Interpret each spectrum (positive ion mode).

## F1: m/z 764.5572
57.0704 <93> "C4H9+"
67.0549 <122> "C5H7+"
69.0341 <52> "C4H5O+"
69.0707 <51> "C5H9+"
71.0861 <46> "C5H11+"
81.0703 <62> "C6H9+"
83.0861 <56> "C6H11+"
86.0964 <610> "C5H12N+"
95.0864 <57> "C7H11+"
146.9818 <813> "C2H5NaO4P+"
184.0735 <999>
185.0794 <118>
279.2721 <130>
705.4918 <66>
Tentative composition C42H80NNaO7P+. Estimated probability 0.85. RT 0.2 min.

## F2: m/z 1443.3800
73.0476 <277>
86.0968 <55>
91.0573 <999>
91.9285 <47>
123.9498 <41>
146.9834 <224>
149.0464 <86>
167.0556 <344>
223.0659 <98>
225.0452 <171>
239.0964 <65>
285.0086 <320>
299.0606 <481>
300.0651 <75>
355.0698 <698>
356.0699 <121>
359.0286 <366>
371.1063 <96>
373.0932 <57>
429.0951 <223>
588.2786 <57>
Reads as siloxane background ion. Estimated probability 0.95. RT 0.3 min.

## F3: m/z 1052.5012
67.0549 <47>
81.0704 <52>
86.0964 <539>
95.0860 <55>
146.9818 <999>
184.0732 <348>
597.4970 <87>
No confident match or formula. RT 0.3 min.

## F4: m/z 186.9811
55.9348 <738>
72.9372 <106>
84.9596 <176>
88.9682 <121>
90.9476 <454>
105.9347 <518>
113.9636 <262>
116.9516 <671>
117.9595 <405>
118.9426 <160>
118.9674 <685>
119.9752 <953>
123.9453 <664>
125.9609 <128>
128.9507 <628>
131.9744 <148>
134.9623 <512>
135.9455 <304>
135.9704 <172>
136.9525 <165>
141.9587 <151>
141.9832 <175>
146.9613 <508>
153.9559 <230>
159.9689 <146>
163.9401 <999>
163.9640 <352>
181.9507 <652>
Reads as inorganic or metal-containing ion. Estimated probability 0.80. RT 0.8 min.

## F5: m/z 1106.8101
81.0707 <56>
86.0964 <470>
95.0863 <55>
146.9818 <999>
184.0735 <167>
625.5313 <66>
No annotation. RT 5.4 min.

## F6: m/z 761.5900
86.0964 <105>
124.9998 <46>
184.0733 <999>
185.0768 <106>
Probably PC 34:1, C42H82NO8P, as [M+H]+. The selected precursor is its M+1 isotope peak. Estimated probability 0.83. RT 5.7 min.

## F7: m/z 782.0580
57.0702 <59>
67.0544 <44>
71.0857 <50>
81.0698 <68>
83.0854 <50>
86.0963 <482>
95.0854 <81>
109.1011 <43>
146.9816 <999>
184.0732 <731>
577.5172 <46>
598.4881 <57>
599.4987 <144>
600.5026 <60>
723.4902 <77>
Unknown. RT 6.0 min.

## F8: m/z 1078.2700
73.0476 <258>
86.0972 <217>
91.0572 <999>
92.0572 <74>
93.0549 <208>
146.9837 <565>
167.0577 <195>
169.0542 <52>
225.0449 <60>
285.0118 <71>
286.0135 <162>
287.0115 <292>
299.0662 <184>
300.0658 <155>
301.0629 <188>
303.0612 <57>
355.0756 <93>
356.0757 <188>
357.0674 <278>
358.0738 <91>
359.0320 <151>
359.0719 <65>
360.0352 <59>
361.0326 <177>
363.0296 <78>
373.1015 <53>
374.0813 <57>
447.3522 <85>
Unknown. RT 6.8 min.

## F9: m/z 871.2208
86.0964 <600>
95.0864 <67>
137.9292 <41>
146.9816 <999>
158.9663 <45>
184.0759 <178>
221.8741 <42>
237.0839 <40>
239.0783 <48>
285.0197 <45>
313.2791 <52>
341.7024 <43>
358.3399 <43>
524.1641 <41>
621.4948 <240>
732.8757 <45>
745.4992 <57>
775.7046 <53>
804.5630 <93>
Unassigned. RT 7.0 min.

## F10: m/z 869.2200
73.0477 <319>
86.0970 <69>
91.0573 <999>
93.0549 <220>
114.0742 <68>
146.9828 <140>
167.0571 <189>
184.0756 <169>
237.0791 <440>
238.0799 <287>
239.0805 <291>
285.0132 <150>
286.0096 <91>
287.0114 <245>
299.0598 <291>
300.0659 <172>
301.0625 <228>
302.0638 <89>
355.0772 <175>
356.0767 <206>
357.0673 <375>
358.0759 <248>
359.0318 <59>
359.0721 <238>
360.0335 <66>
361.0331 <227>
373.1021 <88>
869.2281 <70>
Not annotated. RT 7.0 min.

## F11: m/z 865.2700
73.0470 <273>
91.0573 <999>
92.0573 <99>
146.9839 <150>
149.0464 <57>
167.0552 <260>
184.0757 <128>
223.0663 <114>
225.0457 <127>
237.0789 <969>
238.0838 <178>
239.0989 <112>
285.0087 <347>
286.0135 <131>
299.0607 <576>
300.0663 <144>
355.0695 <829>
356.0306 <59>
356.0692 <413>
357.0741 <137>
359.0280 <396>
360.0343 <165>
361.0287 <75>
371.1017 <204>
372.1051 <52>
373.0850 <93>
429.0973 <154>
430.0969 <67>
Reads as siloxane background ion. Estimated probability 0.95. RT 7.2 min.

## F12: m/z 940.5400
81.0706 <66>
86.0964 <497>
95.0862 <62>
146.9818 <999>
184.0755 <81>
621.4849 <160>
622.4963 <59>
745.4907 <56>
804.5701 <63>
Not annotated. RT 7.7 min.

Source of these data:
Mass spectrometer: Q Exactive
Study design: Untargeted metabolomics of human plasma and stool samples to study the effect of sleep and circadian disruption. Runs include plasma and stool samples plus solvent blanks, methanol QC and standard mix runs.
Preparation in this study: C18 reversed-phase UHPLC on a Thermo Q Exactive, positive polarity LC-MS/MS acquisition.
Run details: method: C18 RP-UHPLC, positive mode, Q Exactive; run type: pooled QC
Title: ONR HumanStudy
